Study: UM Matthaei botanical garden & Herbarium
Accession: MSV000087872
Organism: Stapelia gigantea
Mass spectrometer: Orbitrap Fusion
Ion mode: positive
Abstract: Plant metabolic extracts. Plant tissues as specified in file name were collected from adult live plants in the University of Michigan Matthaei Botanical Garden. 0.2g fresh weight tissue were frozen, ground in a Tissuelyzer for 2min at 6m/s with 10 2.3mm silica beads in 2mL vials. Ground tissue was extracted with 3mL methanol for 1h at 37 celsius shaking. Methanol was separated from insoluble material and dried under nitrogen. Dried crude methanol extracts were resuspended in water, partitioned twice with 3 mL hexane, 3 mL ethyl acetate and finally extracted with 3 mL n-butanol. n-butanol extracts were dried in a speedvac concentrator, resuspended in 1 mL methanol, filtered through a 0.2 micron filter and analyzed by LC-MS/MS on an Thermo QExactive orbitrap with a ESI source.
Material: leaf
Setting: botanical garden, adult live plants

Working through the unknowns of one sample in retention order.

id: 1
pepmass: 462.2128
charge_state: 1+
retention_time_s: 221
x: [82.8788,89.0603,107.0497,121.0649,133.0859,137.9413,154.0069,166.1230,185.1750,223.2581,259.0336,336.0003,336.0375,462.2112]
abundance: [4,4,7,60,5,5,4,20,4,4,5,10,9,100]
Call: Ranked ion formulas (unconfirmed): C24H32NO8+, score 0.56. Under C24H32NO8+: peaks explained: 166.1230 C10H16NO+, 133.0859 C6H13O3+, 121.0649 C8H9O+, 107.0497 C7H7O+, 89.0603 C4H9O2+.

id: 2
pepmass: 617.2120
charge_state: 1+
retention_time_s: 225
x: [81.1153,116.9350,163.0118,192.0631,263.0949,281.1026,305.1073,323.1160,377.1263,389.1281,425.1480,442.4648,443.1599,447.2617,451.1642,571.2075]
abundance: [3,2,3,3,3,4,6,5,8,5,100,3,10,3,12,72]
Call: Precursor loses CH2O2 to 571.2075. Ranked ion formulas (unconfirmed): C33H33N2O10+, score 0.48.

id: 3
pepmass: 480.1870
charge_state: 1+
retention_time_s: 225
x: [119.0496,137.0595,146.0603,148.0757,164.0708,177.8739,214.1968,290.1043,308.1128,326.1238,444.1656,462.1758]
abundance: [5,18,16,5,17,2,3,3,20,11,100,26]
assignment: ["C8H7O+","C8H9O2+","C9H8NO+","C9H10NO+","C9H10NO2+",null,null,null,"C15H18NO6+","C15H20NO7+","C23H26NO8+","C23H28NO9+"]
Call: Ion C23H30NO10+, likely [M+H]+ of C23H29NO10; structure open. Confidence 0.87.

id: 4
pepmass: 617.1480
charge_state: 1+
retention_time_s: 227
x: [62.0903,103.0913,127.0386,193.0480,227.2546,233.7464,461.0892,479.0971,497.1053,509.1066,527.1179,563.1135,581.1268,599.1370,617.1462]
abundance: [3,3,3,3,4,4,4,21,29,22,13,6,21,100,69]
assignment: [null,null,null,null,null,null,null,null,"C23H22NaO11+",null,null,null,null,"C27H28NaO14+","C27H30NaO15+ precursor"]
Call: Likely Vicenin 2, O=c1cc(-c2ccc(O)cc2)oc2c(C3OC(CO)C(O)C(O)C3O)c(O)c(C3OC(CO)C(O)C(O)C3O)c(O)c12 (C27H30O15, [M+Na]+). Likely class: Flavonoids. Confidence 0.82.
Candidates for C27H30O15 [M+Na]+, with the chance of each: Vicenin 2, O=c1cc(-c2ccc(O)cc2)oc2c(C3OC(CO)C(O)C(O)C3O)c(O)c(C3OC(CO)C(O)C(O)C3O)c(O)c12 (82%); O=c1c(-c2ccc(O)cc2)coc2c(C3OC(CO)C(O)C(O)C3O)c(O)c(C3OC(CO)C(O)C(O)C3O)c(O)c12 (4%); not listed (14%)

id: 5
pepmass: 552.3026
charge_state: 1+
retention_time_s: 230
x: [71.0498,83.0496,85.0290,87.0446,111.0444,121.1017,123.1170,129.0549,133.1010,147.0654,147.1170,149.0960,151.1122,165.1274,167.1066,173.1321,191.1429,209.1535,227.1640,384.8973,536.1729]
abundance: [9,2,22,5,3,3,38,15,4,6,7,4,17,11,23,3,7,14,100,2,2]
assignment: ["C4H7O+",null,"C4H5O2+","C4H7O2+",null,null,"C9H15+","C6H9O3+",null,"C6H11O4+","C11H15+",null,"C10H15O+","C11H17O+","C10H15O2+",null,"C13H19O+","C13H21O2+","C13H23O3+",null,null]
Call: Ion C25H46NO12+, likely [M+NH4]+ of C25H42O12; structure open. This scan alone may not settle the call. Confidence 0.92.
Candidates for C25H42O12 [M+NH4]+, with the chance of each: CC(C=CC1(O)C(C)CC(=O)CC1(C)C)OC1OC(COC2OC(C)C(O)C(O)C2O)C(O)C(O)C1O (14%); CC(O)C=CC12OC1(C)CC(OC1OC(COC3OC(C)C(O)C(O)C3O)C(O)C(O)C1O)CC2(C)C (in silico) (3%); not listed (83%)

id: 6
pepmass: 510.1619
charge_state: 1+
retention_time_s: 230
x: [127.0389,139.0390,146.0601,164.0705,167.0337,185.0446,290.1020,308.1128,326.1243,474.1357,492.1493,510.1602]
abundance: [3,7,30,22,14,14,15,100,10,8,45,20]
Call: Ranked ion formulas (unconfirmed): C23H28NO12+, score 0.88. Under C23H28NO12+: peaks explained: 492.1493 C23H26NO11+, 326.1243 C15H20NO7+, 308.1128 C15H18NO6+, 290.1020 C15H16NO5+, 185.0446 C8H9O5+, 167.0337 C8H7O4+, 164.0705 C9H10NO2+, 146.0601 C9H8NO+, 139.0390 C7H7O3+.

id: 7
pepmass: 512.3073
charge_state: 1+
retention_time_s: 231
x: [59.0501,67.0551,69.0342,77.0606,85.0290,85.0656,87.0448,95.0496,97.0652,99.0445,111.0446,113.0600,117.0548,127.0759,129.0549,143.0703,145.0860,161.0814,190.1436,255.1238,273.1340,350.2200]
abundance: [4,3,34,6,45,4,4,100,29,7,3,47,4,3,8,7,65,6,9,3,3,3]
assignment: ["C3H7O+",null,"C4H5O+","C3H9O2+","C4H5O2+","C5H9O+",null,"C6H7O+","C6H9O+","C5H7O2+",null,"C6H9O2+","C5H9O3+",null,"C6H9O3+","C7H11O3+","C7H13O3+","C7H13O4+","C9H20NO3+",null,null,null]
Call: Ion C23H46NO11+, likely [M+NH4]+ of C23H42O11; structure open. Likely class: Organooxygen compounds. Confidence 0.86.

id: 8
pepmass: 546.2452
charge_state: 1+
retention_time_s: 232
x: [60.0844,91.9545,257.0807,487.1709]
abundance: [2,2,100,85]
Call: Precursor loses C3H9N to 487.1709. Ranked ion formulas (unconfirmed): C25H41NO10P+, score 0.35; C30H37NNaO7+, score 0.12.

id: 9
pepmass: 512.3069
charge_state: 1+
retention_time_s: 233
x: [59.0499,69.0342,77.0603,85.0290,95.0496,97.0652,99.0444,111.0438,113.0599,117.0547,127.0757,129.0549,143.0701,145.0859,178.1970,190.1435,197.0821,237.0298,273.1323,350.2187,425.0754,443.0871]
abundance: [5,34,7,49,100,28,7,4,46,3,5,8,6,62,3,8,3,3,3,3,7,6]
assignment: ["C3H7O+","C4H5O+","C3H9O2+","C4H5O2+","C6H7O+","C6H9O+","C5H7O2+","C6H7O2+","C6H9O2+",null,"C7H11O2+","C6H9O3+","C7H11O3+","C7H13O3+",null,"C9H20NO3+",null,null,null,null,null,null]
Call: Ion C23H46NO11+, likely [M+NH4]+ of C23H42O11; structure open. Likely class: Organooxygen compounds. Confidence 0.86.

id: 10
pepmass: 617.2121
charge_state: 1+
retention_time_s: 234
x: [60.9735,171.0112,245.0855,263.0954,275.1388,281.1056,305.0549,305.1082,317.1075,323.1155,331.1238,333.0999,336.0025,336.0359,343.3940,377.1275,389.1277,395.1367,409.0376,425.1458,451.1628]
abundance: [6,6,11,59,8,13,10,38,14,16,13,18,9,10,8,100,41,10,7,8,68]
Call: Ranked ion formulas (unconfirmed): C25H37N4O12S+, score 0.09.

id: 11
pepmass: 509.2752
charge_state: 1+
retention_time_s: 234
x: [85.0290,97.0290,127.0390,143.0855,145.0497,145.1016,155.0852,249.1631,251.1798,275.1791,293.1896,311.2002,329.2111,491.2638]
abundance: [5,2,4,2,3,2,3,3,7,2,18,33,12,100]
assignment: ["C4H5O2+",null,null,null,null,null,null,null,"C19H23+",null,null,"C21H27O2+","C21H29O3+","C27H39O8+"]
Call: Best ion formula, uncertain: C27H41O9+. Confidence 0.65.
Candidates for C27H40O9 [M+H]+, with the chance of each: CC(=O)C1CCC2(O)C3C(=O)C=C4CC(OC5OC(CO)C(O)C(O)C5O)CCC4(C)C3CCC12C (10%); not listed (90%)

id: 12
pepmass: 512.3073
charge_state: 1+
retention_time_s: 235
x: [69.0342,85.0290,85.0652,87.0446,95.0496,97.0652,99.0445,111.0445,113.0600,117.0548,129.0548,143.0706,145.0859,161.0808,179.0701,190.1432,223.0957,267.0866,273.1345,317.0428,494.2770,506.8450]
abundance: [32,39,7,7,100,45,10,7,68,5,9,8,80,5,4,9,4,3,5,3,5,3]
assignment: ["C4H5O+","C4H5O2+","C5H9O+","C4H7O2+","C6H7O+","C6H9O+","C5H7O2+","C6H7O2+","C6H9O2+","C5H9O3+","C6H9O3+","C7H11O3+","C7H13O3+","C7H13O4+","C10H11O3+","C9H20NO3+","C12H15O4+",null,"C13H21O6+",null,null,null]
Call: Ion C23H46NO11+, likely [M+NH4]+ of C23H42O11; structure open. Likely class: Organooxygen compounds. Confidence 0.86.

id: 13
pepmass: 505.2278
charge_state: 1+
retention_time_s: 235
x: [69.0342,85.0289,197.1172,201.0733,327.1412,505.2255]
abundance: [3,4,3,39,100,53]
assignment: [null,"C4H5O2+",null,"C7H14NaO5+","C14H24NaO7+","C21H38NaO12+ precursor"]
Call: Best ion formula, uncertain: C21H38NaO12+. This ion alone may not settle the call. Confidence 0.58.

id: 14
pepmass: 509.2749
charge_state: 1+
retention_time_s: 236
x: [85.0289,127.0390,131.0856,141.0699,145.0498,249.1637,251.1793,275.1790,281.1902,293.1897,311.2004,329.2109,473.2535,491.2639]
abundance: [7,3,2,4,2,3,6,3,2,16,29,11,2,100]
assignment: ["C4H5O2+",null,null,"C11H9+",null,null,"C19H23+",null,null,null,"C21H27O2+","C21H29O3+",null,"C27H39O8+"]
Call: Best ion formula, uncertain: C27H41O9+. Confidence 0.65.
Candidates for C27H40O9 [M+H]+, with the chance of each: CC(=O)C1CCC2(O)C3C(=O)C=C4CC(OC5OC(CO)C(O)C(O)C5O)CCC4(C)C3CCC12C (10%); not listed (90%)

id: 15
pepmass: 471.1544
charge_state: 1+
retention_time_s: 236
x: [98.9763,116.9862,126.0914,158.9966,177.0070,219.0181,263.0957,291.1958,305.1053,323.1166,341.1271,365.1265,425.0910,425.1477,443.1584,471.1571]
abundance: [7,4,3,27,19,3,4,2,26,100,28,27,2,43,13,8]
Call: Precursor loses CO to 443.1584, CH2O2 to 425.1477. Ranked ion formulas (unconfirmed): C19H27N4O8S+, score 0.15.
